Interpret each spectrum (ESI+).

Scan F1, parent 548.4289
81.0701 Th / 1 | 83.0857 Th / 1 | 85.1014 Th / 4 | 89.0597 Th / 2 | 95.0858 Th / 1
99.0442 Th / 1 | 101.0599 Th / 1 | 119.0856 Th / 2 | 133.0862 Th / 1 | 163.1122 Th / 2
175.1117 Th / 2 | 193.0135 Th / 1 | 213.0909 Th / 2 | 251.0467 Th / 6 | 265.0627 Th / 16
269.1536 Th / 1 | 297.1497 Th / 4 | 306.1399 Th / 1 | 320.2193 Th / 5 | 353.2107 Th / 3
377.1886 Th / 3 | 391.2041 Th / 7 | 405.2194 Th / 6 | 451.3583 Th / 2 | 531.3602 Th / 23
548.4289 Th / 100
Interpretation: The ion is C31H59NNaO5+. This ion alone may not settle the call. RT 11.1 min.

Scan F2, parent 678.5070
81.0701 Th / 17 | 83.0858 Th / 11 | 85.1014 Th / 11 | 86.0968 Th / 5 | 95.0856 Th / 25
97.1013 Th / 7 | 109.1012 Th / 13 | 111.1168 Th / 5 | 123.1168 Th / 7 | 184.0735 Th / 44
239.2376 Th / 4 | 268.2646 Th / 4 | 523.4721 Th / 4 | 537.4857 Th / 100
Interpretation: The ion is C36H73NO8P+. Class: Glycerophospholipids. Confidence 0.99. RT 10.8 min.
Fragment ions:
523.4721 C33H63O4+
268.2646 C17H34NO+
239.2376 C16H31O+
184.0735 C5H15NO4P+
123.1168 C9H15+
111.1168 C8H15+
109.1012 C8H13+
97.1013 C7H13+
95.0856 C7H11+
86.0968 C5H12N+
85.1014 C6H13+
83.0858 C6H11+
81.0701 C6H9+

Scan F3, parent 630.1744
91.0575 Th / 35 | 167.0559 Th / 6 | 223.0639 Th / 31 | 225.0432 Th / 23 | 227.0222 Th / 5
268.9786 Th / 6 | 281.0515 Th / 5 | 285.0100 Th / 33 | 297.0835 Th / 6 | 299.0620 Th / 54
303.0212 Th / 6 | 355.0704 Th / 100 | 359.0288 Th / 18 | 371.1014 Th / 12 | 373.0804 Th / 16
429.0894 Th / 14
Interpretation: Likely siloxane background ion. Confidence 0.95. RT 11.0 min.

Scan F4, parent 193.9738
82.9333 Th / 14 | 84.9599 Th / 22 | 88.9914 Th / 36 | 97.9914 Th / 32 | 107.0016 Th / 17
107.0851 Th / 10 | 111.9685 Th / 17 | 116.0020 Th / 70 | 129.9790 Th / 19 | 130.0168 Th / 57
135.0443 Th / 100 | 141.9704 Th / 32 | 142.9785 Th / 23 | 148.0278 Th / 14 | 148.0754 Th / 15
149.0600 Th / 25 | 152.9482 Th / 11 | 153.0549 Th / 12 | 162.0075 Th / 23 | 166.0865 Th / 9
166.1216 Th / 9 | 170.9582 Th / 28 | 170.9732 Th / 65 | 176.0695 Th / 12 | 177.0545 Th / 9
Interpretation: No formula scored well. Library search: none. RT 0.7 min.

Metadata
MS platform: Q Exactive
Run type: blank
Project: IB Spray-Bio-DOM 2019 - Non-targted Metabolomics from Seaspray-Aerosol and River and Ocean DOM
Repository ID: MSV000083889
